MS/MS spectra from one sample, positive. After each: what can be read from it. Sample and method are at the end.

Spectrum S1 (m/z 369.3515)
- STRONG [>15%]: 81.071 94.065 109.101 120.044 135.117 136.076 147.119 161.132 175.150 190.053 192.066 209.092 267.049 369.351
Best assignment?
Best ion formula, uncertain: C27H45+. Much of the strong signal is not assigned to this ion. tR 0.6 min.

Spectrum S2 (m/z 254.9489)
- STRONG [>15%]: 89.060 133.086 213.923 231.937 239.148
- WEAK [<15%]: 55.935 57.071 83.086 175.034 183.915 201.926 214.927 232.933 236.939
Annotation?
Likely inorganic or metal-containing ion. tR 0.8 min.

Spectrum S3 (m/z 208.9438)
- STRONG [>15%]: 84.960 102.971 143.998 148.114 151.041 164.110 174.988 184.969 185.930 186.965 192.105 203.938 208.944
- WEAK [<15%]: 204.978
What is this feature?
Likely inorganic or metal-containing ion. tR 1.0 min.

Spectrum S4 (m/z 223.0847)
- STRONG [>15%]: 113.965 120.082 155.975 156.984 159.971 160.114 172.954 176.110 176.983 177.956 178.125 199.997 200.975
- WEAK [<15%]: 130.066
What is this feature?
Small ions: 130.066 C9H8N+. No formula scored well. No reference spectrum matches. tR 0.6 min.

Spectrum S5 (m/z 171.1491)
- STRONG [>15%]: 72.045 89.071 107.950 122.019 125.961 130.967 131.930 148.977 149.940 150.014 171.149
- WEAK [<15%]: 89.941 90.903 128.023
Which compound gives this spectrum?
Best ion formula, uncertain: C9H19N2O+. Much of the strong signal is not assigned to this ion. tR 0.5 min.

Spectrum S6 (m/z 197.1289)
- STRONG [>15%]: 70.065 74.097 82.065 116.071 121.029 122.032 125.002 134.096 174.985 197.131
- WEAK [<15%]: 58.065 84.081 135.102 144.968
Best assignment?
Ion C10H17N2O2+, likely [M+H]+ of C10H16N2O2; structure open. Class: Carboxylic acids and derivatives. This scan alone may not settle the call. tR 0.8 min.
Fragment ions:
  58.065 C3H8N+
  70.065 C4H8N+
  74.097 C4H12N+
  82.065 C5H8N+
  84.081 C5H10N+
  116.071 C5H10NO2+
  134.096 C9H12N+

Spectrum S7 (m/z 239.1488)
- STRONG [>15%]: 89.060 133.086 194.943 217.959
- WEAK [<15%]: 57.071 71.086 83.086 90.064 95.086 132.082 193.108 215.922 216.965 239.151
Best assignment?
Likely pentaethylene glycol, OCCOCCOCCOCCOCCO (C10H22O6, [M+H]+). Class: Organooxygen compounds. tR 0.8 min.
Fragment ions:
  57.071 C4H9+
  71.086 C5H11+
  83.086 C6H11+
  89.060 C4H9O2+ from *CCOCCO
  95.086 C7H11+
  133.086 C6H13O3+ from *CCOCCOCCO
  239.151 precursor
Possible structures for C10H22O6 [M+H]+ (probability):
  pentaethylene glycol, OCCOCCOCCOCCOCCO, p=75%
  other, p=25%

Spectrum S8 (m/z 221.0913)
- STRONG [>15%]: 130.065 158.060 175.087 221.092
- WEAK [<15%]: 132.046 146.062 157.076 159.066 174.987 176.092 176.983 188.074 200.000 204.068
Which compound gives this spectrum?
Ion C11H13N2O3+, likely [M+H]+ of C11H12N2O3; structure open. This scan alone may not settle the call. tR 0.8 min.
Fragment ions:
  130.065 C9H8N+
  157.076 C10H9N2+
  158.060 C10H8NO+
  175.087 C10H11N2O+
  221.092 precursor
Possible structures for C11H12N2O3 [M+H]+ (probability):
  Oxindolylalanine, NC(CC1C(=O)Nc2ccccc21)C(=O)O, p=7%
  2-hydroxy-tryptophan, NC(Cc1c(O)[nH]c2ccccc12)C(=O)O, p=5%
  other, p=88%

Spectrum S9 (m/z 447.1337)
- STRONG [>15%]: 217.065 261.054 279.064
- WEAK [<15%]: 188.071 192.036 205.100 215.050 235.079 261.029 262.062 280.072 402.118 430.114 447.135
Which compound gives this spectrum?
Ranked ion formulas (unconfirmed): C23H22F3N2O2S+ (89% of fragment height). Top candidate: [M+H]+ of C23H21F3N2O2S. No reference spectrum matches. tR 0.7 min.

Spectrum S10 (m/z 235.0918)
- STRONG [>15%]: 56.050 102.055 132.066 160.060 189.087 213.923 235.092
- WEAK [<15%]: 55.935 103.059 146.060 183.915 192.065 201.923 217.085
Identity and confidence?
Likely Ethylenediaminetriacetic acid, O=C(O)CNCCN(CC(=O)O)CC(=O)O (C8H14N2O6, [M+H]+). Class: Carboxylic acids and derivatives. tR 0.7 min.
Fragment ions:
  56.050 C3H6N+
  102.055 C4H8NO2+ from *CCNCC(=O)O
  132.066 C5H10NO3+
  160.060 C6H10NO4+ from *CCN(CC(=O)O)CC(=O)O
  189.087 C7H13N2O4+
  235.092 precursor
Possible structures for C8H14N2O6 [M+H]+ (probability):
  Ethylenediaminetriacetic acid, O=C(O)CNCCN(CC(=O)O)CC(=O)O, p=71%
  other, p=29%

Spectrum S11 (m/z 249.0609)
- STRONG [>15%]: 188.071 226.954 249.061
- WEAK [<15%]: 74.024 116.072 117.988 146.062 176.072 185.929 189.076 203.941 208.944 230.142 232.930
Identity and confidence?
Small ions: 74.024 C2H4NO2+. No formula scored well. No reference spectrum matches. tR 0.8 min.

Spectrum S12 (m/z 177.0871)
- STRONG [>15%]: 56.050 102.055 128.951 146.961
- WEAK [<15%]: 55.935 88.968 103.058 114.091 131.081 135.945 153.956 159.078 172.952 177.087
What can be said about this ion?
[M+H]+ of C6H12N2O4; best candidate, uncertain: Ethylenediaminediacetic acid, O=C(O)CNCCNCC(=O)O. Class: Carboxylic acids and derivatives. tR 0.6 min.
Fragment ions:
  56.050 C3H6N+
  102.055 C4H8NO2+
  131.081 C5H11N2O2+
  177.087 precursor
Possible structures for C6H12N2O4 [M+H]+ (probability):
  Ethylenediaminediacetic acid, O=C(O)CNCCNCC(=O)O, p=69%
  2-amino-4-(2-aminoacetyl)oxybutanoic acid, NCC(=O)OCCC(N)C(=O)O, p=5%
  other, p=26%

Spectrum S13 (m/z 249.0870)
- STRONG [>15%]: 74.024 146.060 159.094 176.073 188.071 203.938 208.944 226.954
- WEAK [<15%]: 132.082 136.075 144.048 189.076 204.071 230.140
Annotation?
Best ion formula, uncertain: C12H13N2O4+. This ion alone may not settle the call. Much of the strong signal is not assigned to this ion. tR 0.9 min.

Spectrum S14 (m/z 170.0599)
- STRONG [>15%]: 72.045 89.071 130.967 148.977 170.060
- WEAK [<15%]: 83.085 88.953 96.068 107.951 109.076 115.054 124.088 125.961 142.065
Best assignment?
Best ion formula, uncertain: C11H8NO+. tR 0.7 min.

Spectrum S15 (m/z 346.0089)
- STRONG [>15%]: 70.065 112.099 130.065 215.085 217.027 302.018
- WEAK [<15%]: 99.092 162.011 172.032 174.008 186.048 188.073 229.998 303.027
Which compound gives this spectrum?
Mass differences fit CO2 to 302.018. Small ions: 130.065 C9H8N+, 99.092 C5H11N2+, 70.065 C4H8N+. Possible markers: 130.065 (indole methylene), 70.065 (proline immonium). No formula scored well. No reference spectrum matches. tR 0.7 min.

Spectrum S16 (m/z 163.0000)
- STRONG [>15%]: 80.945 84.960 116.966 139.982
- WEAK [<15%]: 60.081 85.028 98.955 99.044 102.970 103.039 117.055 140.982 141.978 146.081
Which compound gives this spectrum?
Likely inorganic or metal-containing ion. tR 0.8 min.

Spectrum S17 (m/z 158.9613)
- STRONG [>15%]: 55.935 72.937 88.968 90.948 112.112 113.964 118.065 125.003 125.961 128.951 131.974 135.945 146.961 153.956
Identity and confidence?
Likely inorganic or metal-containing ion. tR 0.9 min.

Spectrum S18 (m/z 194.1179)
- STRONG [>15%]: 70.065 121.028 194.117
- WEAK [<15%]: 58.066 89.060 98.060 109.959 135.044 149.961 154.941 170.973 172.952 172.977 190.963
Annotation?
Best ion formula, uncertain: C11H16NO2+. tR 0.8 min.
Fragment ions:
  58.066 C3H8N+
  70.065 C4H8N+
  98.060 C5H8NO+
  121.028 C7H5O2+
  135.044 C8H7O2+
  194.117 precursor

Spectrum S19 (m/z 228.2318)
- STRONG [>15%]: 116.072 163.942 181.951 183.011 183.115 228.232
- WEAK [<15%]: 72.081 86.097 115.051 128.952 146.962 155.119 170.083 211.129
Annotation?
Best ion formula, uncertain: C14H30NO+. This scan alone may not settle the call. Much of the strong signal is not assigned to this ion. tR 0.9 min.

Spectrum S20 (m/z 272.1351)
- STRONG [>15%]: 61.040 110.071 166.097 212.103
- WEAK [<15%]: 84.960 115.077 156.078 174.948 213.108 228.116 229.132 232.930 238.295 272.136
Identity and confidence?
Best ion formula, uncertain: C10H18N5O4+. tR 0.6 min.
Fragment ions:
  110.071 C5H8N3+
  166.097 C8H12N3O+
  212.103 C9H14N3O3+
  272.136 precursor

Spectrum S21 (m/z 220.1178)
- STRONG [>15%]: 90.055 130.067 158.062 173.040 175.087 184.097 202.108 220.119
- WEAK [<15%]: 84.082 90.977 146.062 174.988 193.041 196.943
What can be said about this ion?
The ion is C9H18NO5+. Much of the strong signal is not assigned to this ion. tR 0.6 min.

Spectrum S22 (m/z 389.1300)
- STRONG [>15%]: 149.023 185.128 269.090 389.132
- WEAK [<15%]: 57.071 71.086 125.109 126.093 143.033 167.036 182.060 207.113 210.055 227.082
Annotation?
Best ion formula, uncertain: C17H22N2NaO7+. tR 0.7 min.
Fragment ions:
  57.071 C4H9+
  71.086 C5H11+
  143.033 C6H7O4+
  149.023 C8H5O3+
  182.060 C12H8NO+
  185.128 C9H17N2O2+
  210.055 C13H8NO2+
  269.090 C13H14N2NaO3+
  389.132 precursor
Possible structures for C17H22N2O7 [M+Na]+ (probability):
  O=CC(NC(Cc1c[nH]c2ccccc12)C(=O)O)C(O)C(O)C(O)CO (in silico), p=18%
  other, p=82%

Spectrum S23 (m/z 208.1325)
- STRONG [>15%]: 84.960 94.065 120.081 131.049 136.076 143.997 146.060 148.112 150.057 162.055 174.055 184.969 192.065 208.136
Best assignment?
Mass differences fit C2H4O2 to 148.112. Small ions: 148.112 C10H14N+, 120.081 C8H10N+, 94.065 C6H8N+. Possible markers: 120.081 (phenylalanine immonium). No formula scored well. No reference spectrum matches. tR 0.6 min.

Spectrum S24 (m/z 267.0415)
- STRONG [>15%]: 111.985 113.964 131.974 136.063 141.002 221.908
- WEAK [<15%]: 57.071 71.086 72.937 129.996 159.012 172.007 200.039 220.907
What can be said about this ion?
Reads as iron adduct ion (FeC10H15N2O3+). tR 1.0 min.

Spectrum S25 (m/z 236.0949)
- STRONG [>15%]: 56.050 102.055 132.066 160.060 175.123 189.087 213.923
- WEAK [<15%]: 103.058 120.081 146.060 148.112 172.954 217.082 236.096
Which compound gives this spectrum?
[M+H]+ of C8H14N2O6; best candidate, uncertain: Ethylenediaminetriacetic acid, O=C(O)CNCCN(CC(=O)O)CC(=O)O. Class: Carboxylic acids and derivatives. The selected precursor is its M+1 isotope peak. tR 0.6 min.

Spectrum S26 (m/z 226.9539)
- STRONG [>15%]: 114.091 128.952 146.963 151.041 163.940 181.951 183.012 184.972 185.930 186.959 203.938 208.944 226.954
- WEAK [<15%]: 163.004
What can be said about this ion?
Likely inorganic or metal-containing ion. tR 0.9 min.

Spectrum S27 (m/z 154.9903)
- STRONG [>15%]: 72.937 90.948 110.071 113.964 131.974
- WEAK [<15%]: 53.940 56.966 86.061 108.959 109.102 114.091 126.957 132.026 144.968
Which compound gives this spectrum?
Likely inorganic or metal-containing ion. tR 0.9 min.

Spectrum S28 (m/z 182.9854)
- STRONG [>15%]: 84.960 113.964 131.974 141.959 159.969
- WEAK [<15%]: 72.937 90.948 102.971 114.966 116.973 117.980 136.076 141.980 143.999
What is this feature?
Likely inorganic or metal-containing ion. tR 0.9 min.

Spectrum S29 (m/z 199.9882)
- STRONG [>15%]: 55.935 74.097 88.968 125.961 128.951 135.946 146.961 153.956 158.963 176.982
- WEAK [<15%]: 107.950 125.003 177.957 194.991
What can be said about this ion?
Likely inorganic or metal-containing ion. tR 0.6 min.

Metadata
Species: Homo sapiens
Instrument: Q Exactive
Preparation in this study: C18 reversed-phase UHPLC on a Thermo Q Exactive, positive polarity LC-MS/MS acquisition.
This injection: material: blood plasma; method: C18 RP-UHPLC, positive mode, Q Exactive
Study: ONR HumanStudy
